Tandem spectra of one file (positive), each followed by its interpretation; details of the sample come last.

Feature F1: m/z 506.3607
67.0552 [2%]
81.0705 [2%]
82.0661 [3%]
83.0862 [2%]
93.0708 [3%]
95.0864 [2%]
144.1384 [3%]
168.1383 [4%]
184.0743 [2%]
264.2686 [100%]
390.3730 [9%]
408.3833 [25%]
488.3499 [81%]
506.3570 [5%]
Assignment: Probably CerP 26:1;O2, C26H52NO6P, as [M+H]+. Confidence 0.81. It comes off at 13.1 min.
Peak formulas, by exact mass: 168.1383: C10H18NO+; 264.2686: C18H34N+; 488.3499: C26H51NO5P+ (loss of H2O); 506.3570: precursor

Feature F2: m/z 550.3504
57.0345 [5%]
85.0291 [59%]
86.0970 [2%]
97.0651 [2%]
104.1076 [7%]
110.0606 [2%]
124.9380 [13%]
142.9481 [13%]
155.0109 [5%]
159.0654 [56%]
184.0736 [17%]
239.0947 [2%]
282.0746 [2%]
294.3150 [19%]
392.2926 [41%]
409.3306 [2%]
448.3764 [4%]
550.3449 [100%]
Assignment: Low-mass fragments fit 104.1076 C5H14NO+, 85.0291 C4H5O2+. Formula candidates: C27H53NO8P+ (72% of fragment height). It comes off at 13.2 min.

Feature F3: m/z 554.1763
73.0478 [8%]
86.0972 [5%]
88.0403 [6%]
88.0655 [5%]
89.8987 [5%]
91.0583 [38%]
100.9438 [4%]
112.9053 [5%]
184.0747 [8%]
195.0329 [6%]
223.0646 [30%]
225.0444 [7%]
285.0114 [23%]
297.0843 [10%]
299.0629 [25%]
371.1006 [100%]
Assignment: Low-mass fragments fit 88.0403 C3H6NO2+, 86.0972 C5H12N+. It comes off at 13.2 min.

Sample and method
Organism or sample type: Mus musculus
Mass spectrometer: Q Exactive
This injection: extract: chloroform lipid extract, 3x diluted; genotype: wild type; material: whole brain; method: reverse phase LC, Q Exactive, positive mode
Dataset: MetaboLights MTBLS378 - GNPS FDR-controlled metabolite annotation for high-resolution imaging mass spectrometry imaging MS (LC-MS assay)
